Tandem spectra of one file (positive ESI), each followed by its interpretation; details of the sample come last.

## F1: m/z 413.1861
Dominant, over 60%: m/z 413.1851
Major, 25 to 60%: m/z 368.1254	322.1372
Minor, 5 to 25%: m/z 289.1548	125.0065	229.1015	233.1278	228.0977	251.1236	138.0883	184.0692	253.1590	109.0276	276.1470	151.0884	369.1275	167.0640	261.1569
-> Neutral losses: C2H7N to 368.1254. No formula scored well. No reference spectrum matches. RT = 2.6 min

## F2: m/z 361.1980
Dominant, over 60%: m/z 200.1287 [C10H18NO3+]	116.0705 [C5H10NO2+]	361.1980 [C16H29N2O7+ (precursor)]
Major, 25 to 60%: m/z 163.0759 [C10H11O2+]	246.1369 [C14H18N2O2+•]	208.0983	325.1781 [C16H25N2O5+ (2 H2O lost)]	218.1404 [C13H18N2O+•]	307.1656 [C16H23N2O4+ (3 H2O lost)]
Minor, 5 to 25%: m/z 343.1845 [C16H27N2O6+ (H2O lost)]	105.0310	271.1682	181.0516 [C12H7NO+•]	99.0437 [C5H7O2+]	182.1208	212.0893	210.0729	308.1724
-> Likely formula C16H28N2O7 ([M+H]+, ion C16H29N2O7+). A better scan would help confirm this. RT = 2.7 min

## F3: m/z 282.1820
Dominant, over 60%: m/z 282.1827 [C14H24N3O3+ (precursor)]
Major, 25 to 60%: m/z 265.1561 [C14H21N2O3+ (NH3 lost)]	249.1597
Minor, 5 to 25%: m/z 267.1692	89.0596	253.1558 [C13H21N2O3+ (CH3N lost)]	221.1643 [C13H21N2O+ (CH3NO2 lost)]	133.0857	177.1105	95.0598 [C5H7N2+]	160.0775	165.1371	139.0436	107.0478 [C5H5N3+•]
Trace, up to 5%: m/z 191.1545 [C12H19N2+ (C2H5NO3 lost)]	176.0532	235.1495	81.0325 [C5H5O+]
-> The ion is C14H24N3O3+. A better scan would help confirm this. RT = 2.7 min.
Structure candidates for C14H23N3O3 [M+H]+, most likely first: O=C(O)CCCCCCCC(=O)NCCc1cnc[nH]1 (in silico): 10%; 3-(1H-imidazol-5-yl)-2-(octanoylamino)propanoic acid, CCCCCCCC(=O)NC(Cc1cnc[nH]1)C(=O)O: 5%; His-C8:0, CCCCCCCC(=O)NC(Cc1ncc[nH]1)C(=O)O: 4%; none of these: 81%

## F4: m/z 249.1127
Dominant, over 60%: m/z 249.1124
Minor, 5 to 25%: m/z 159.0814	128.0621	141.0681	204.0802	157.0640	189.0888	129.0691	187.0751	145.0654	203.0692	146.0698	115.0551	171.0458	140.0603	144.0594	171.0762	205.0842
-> The ion is C14H17O4+. RT = 2.9 min

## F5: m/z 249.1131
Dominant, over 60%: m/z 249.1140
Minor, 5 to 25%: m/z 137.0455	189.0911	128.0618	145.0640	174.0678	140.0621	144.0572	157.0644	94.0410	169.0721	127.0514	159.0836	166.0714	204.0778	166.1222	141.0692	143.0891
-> Tentative composition C14H17O4+. RT = 2.9 min

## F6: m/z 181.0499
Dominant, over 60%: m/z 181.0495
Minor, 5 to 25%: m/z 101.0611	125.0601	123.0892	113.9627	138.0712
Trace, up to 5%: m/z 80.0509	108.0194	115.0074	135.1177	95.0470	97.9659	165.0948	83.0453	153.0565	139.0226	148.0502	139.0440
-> Tentative composition C9H9O4+. RT = 2.9 min

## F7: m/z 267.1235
Dominant, over 60%: m/z 249.1134 [C14H17O4+ (H2O lost)]
Minor, 5 to 25%: m/z 250.1172	159.0797 [C11H11O+]	187.0758 [C12H11O2+ (C2H8O3 lost)]	129.0695 [C10H9+]	141.0698 [C11H9+]	115.0540 [C9H7+]	157.0655 [C11H9O+]	128.0622	116.0610	204.0789	145.0636 [C10H9O+]	144.0589	170.0723	131.0863 [C10H11+]
Trace, up to 5%: m/z 231.1042	219.1030 [C13H15O3+ (CH4O2 lost)]	158.0709
-> Likely formula C14H18O5 ([M+H]+, ion C14H19O5+). RT = 2.9 min

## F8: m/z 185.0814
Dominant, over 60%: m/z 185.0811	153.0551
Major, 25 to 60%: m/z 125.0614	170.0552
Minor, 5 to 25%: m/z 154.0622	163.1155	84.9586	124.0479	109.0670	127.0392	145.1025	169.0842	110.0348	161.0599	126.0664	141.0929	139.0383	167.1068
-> Likely formula C9H12O4 ([M+H]+, ion C9H13O4+). RT = 2.9 min

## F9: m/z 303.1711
Dominant, over 60%: m/z 188.0924	180.1025 [C10H14NO2+]
Major, 25 to 60%: m/z 142.0862 [C7H12NO2+]
Minor, 5 to 25%: m/z 256.1928	124.0762 [C7H10NO+]	132.0294	181.1073	160.0967 [C7H14NO3+]	96.0807 [C6H10N+]	120.0794
Trace, up to 5%: m/z 189.0949	121.0882	303.1736 [C17H23N2O3+ (precursor)]	138.0907	112.1130	257.1949	86.0239
-> The ion is C17H23N2O3+. A better scan would help confirm this. RT = 2.9 min

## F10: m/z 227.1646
Dominant, over 60%: m/z 209.1545 [C13H21O2+ (H2O lost)]	109.1012 [C8H13+]	127.1104
Major, 25 to 60%: m/z 151.1124 [C10H15O+ (C3H8O2 lost)]	125.0971 [C8H13O+]	123.0809 [C8H11O+]	191.1439 [C13H19O+ (2 H2O lost)]	149.1325 [C11H17+ (C2H6O3 lost)]	99.0797 [C6H11O+]
Minor, 5 to 25%: m/z 99.0437 [C5H7O2+]	173.1355	95.0856 [C7H11+]	85.0632	95.0487 [C6H7O+]	107.0870	133.1009 [C10H13+ (C3H10O3 lost)]	227.1624 [C13H23O3+ (precursor)]	93.0687 [C7H9+]
-> Likely formula C13H22O3 ([M+H]+, ion C13H23O3+). RT = 2.9 min.
Structure candidates for C13H22O3 [M+H]+, most likely first: 6,6-dimethyl-2,5,10-undecanetrione, CC(=O)CCCC(C)(C)C(=O)CCC(C)=O: 19%; none of these: 81%

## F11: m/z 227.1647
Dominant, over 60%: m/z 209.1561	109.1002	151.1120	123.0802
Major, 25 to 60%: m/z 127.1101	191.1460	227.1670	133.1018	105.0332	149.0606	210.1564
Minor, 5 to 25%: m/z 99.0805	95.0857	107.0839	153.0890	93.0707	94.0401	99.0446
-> By mass alone: 99.0446 C5H7O2+, 95.0857 C7H11+, 93.0707 C7H9+. No formula scored well. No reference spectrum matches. RT = 3.0 min

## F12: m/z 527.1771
Dominant, over 60%: m/z 181.0502 [C9H9O4+]
Minor, 5 to 25%: m/z 185.0809 [C9H13O4+]	182.0530	153.0551 [C8H9O3+]	199.0612 [C9H11O5+]	325.0928 [C15H17O8+]
Trace, up to 5%: m/z 343.1043 [C15H19O9+]	154.0626	125.0591	155.0708	140.0477
-> Tentatively COc1cc(C(=O)OCC2OC(Oc3cc(OC)c(OC)c(OC)c3)C(O)C(O)C2O)cc(OC)c1O or a related isomer (C24H30O13, [M+H]+). RT = 3.0 min.
Structure candidates for C24H30O13 [M+H]+, most likely first: COc1cc(C(=O)OCC2OC(Oc3cc(OC)c(OC)c(OC)c3)C(O)C(O)C2O)cc(OC)c1O: 12%; COc1cc(OC)c(OC2OC(COC(=O)c3cc(OC)c(O)c(OC)c3)C(O)C(O)C2O)c(OC)c1 (in silico): 4%; none of these: 84%

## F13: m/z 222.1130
Dominant, over 60%: m/z 120.0804 [C8H10N+ phenylalanine immonium]	166.0863 [C9H12NO2+ from *NC(Cc1ccccc1)C(=O)O]
Minor, 5 to 25%: m/z 176.1072 [C11H14NO+ (CH2O2 lost)]	94.0402 [C6H6O+•]	140.0648	121.0846	167.0876
Trace, up to 5%: m/z 125.1065	204.1725	202.0582	103.0547	153.1008	125.0032	211.0296	169.0146	206.1539	165.0901	154.0968
-> [M+H]+ of C12H15NO3, probably 3-phenyl-2-(propanoylamino)propanoic acid, CCC(=O)NC(Cc1ccccc1)C(=O)O. Likely class: Carboxylic acids and derivatives. RT = 3.0 min.
Structure candidates for C12H15NO3 [M+H]+, most likely first: 3-phenyl-2-(propanoylamino)propanoic acid, CCC(=O)NC(Cc1ccccc1)C(=O)O: 71%; none of these: 29%

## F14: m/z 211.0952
Dominant, over 60%: m/z 149.0599 [C9H9O2+ from *CCOC(=O)c1ccccc1]	105.0332 [C7H5O+ benzoyl]
Major, 25 to 60%: m/z 150.0650
Minor, 5 to 25%: m/z 124.0768	81.0341 [C5H5O+]	123.0806 [C8H11O+ (C3H4O3 lost)]	183.0822	138.0351	77.0378 [C6H5+ phenyl]	97.0038	172.0814	83.0602	207.0905	109.1071	110.0592	195.1073	107.0244	168.0732
-> [M+H]+ of C11H14O4, probably 2-(2-Hydroxyethoxy)ethyl benzoate, O=C(OCCOCCO)c1ccccc1. A better scan would help confirm this. RT = 3.0 min.
Structure candidates for C11H14O4 [M+H]+, most likely first: 2-(2-Hydroxyethoxy)ethyl benzoate, O=C(OCCOCCO)c1ccccc1: 70%; none of these: 30%

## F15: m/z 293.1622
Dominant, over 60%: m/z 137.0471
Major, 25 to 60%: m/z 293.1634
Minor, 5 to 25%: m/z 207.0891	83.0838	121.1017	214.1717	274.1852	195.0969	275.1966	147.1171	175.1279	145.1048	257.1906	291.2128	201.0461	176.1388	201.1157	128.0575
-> By mass alone: 147.1171 C11H15+, 121.1017 C9H13+. No formula scored well. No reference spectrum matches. RT = 3.0 min

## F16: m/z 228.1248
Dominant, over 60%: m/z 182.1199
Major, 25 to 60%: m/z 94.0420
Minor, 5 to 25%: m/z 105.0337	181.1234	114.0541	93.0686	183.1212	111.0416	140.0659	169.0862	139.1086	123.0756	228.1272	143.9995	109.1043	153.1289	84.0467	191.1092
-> The ion is C11H18NO4+. A better scan would help confirm this. RT = 3.1 min

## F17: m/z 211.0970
Dominant, over 60%: m/z 149.0602 [C9H9O2+ from *CCOC(=O)c1ccccc1]	105.0332 [C7H5O+ benzoyl]
Minor, 5 to 25%: m/z 150.0632	106.0368
Trace, up to 5%: m/z 77.0380 [C6H5+ phenyl]
-> [M+H]+ of C11H14O4, probably 2-(2-Hydroxyethoxy)ethyl benzoate, O=C(OCCOCCO)c1ccccc1. Likely class: Benzene and substituted derivatives. RT = 3.1 min.
Structure candidates for C11H14O4 [M+H]+, most likely first: 2-(2-Hydroxyethoxy)ethyl benzoate, O=C(OCCOCCO)c1ccccc1: 76%; none of these: 24%

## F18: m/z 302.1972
Dominant, over 60%: m/z 188.0935	256.1917 [C14H26NO3+ (CH2O2 lost)]	132.0291 [C4H6NO4+]
Major, 25 to 60%: m/z 142.0853 [C7H12NO2+]
Minor, 5 to 25%: m/z 189.0973	105.0316	86.0228 [C3H4NO2+]	99.0778	257.1982	124.0751 [C7H10NO+]	112.1103	160.0753 [C10H10NO+]	180.1019	137.0981	181.0362	207.1415	149.0981	238.9990
-> Likely formula C15H27NO5 ([M+H]+, ion C15H28NO5+). RT = 3.1 min

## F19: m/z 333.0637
Dominant, over 60%: m/z 149.0590 [C9H9O2+]	130.0655 [C9H8N+]	333.0634 [C12H14N4NaO4S+ (precursor)]
Major, 25 to 60%: m/z 176.0705 [C10H10NO2+]
Minor, 5 to 25%: m/z 222.0782	105.0344 [C7H5O+]	290.1730	135.0786	297.1780	91.0539 [C7H7+]	305.1857	125.0599 [C7H9O2+]	106.0358
Trace, up to 5%: m/z 148.0785	263.1461	222.1228	287.1282	155.9262
-> Tentatively Sulfadimethoxine, COc1cc(NS(=O)(=O)c2ccc(N)cc2)nc(OC)n1 (C12H14N4O4S, [M+Na]+). This ion alone may not settle the call. RT = 3.2 min

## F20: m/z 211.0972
Dominant, over 60%: m/z 149.0600 [C9H9O2+ (C2H6O2 lost)]
Major, 25 to 60%: m/z 105.0329 [C7H5O+]
Minor, 5 to 25%: m/z 150.0647	94.0405 [C6H6O+•]	106.0372	188.0898
Trace, up to 5%: m/z 95.0452	126.0130	77.0374	99.0807	183.0612	81.0356	151.0632	167.0398
-> The ion is C11H15O4+. A better scan would help confirm this. RT = 3.2 min.
Structure candidates for C11H14O4 [M+H]+, most likely first: 2-(2-Hydroxyethoxy)ethyl benzoate, O=C(OCCOCCO)c1ccccc1: 16%; none of these: 84%

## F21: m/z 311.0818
Dominant, over 60%: m/z 311.0816 [C12H15N4O4S+ (precursor)]
Major, 25 to 60%: m/z 195.9973	156.0769 [C6H10N3O2+]
Minor, 5 to 25%: m/z 156.0116 [C6H6NO2S+]	108.0436 [C6H6NO+]	238.0078	92.0495 [C6H6N+]	168.0013	245.1047 [C12H13N4O2+ (H2O2S lost)]	309.1687
Trace, up to 5%: m/z 140.9911	196.9989	154.0591	218.0256	157.0818	173.0583	155.0707 [C8H11O3+]	127.0488
-> Tentatively Sulfadimethoxine, COc1cc(NS(=O)(=O)c2ccc(N)cc2)nc(OC)n1 (C12H14N4O4S, [M+H]+). Likely class: Benzene and substituted derivatives. RT = 3.2 min.
Structure candidates for C12H14N4O4S [M+H]+, most likely first: Sulfadimethoxine, COc1cc(NS(=O)(=O)c2ccc(N)cc2)nc(OC)n1: 58%; sulphamoprine, COc1cc(OC)nc(NS(=O)(=O)c2ccc(N)cc2)n1: 13%; Sulfadoxine, COc1ncnc(NS(=O)(=O)c2ccc(N)cc2)c1OC: 12%; none of these: 17%

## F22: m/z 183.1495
Dominant, over 60%: m/z 156.1393 [C9H18NO+ (HCN lost)]
Minor, 5 to 25%: m/z 113.9629	121.1003 [C9H13+ (CH6N2O lost)]	123.0449	105.0326	160.0779	183.1473 [C10H19N2O+ (precursor)]	143.9982	81.0689 [C6H9+]	164.9846	171.0854	83.0807	100.9465	125.0393	126.0320	161.0992	167.1039	107.0872
-> Likely formula C10H18N2O ([M+H]+, ion C10H19N2O+). RT = 3.2 min

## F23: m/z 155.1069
Dominant, over 60%: m/z 95.0852 [C7H11+ (C2H4O2 lost)]	137.0955 [C9H13O+ (H2O lost)]	155.1071 [C9H15O2+ (precursor)]	109.1013 [C8H13+ (CH2O2 lost)]
Major, 25 to 60%: m/z 85.0288 [C4H5O2+ (C5H10 lost)]	93.0706 [C7H9+ (C2H6O2 lost)]
Minor, 5 to 25%: m/z 99.0808 [C6H11O+ (C3H4O lost)]	113.0625	127.1102	101.0615	81.0689 [C6H9+ (C3H6O2 lost)]	110.1059	119.0858 [C9H11+ (2 H2O lost)]	95.0478	79.0201	115.0000	127.0631	123.0401
-> Likely formula C9H14O2 ([M+H]+, ion C9H15O2+). RT = 3.2 min.
Structure candidates for C9H14O2 [M+H]+, most likely first: 5-pent-1-enyloxolan-2-one, CCCC=CC1CCC(=O)O1: 14%; 5-(3-methylbut-1-enyl)oxolan-2-one, CC(C)C=CC1CCC(=O)O1: 4%; none of these: 82%

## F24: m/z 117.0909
Dominant, over 60%: m/z 117.0917 [C6H13O2+ (precursor)]
Major, 25 to 60%: m/z 89.0592 [C4H9O2+ (C2H4 lost)]
Minor, 5 to 25%: m/z 75.0424	87.0443 [C4H7O2+ (C2H6 lost)]
Trace, up to 5%: m/z 97.0663	113.0602	108.9566	79.0561
-> Likely formula C6H12O2 ([M+H]+, ion C6H13O2+). A better scan would help confirm this. RT = 3.2 min.
Structure candidates for C6H12O2 [M+H]+, most likely first: hexanoate, CCCCCC(=O)O: 21%; 2-Methylvaleric Acid, CCCC(C)C(=O)O: 10%; ethyl butanoate, CCCC(=O)OCC: 10%; Methyl pentanoate, CCCCC(=O)OC: 8%; 2-ethylbutyric acid, CCC(CC)C(=O)O: 6%; none of these: 45%

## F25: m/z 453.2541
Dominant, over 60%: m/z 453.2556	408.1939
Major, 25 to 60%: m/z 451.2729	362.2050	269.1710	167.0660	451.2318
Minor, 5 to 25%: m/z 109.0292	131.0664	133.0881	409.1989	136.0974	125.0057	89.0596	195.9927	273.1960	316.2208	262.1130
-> Neutral losses: C2H7N to 408.1939. By mass alone: 136.0974 C5H14NO3+, 109.0292 C6H5O2+, 89.0596 C4H9O2+. No formula scored well. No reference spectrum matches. RT = 3.2 min

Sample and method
Organism or sample type: Homo sapiens
Instrument: maXis
Material: stool
Extract: ethanol extraction
Recent antibiotic use: <1 month
Dataset: CMI - UVA Fecal Metabolomics 10.11.2018
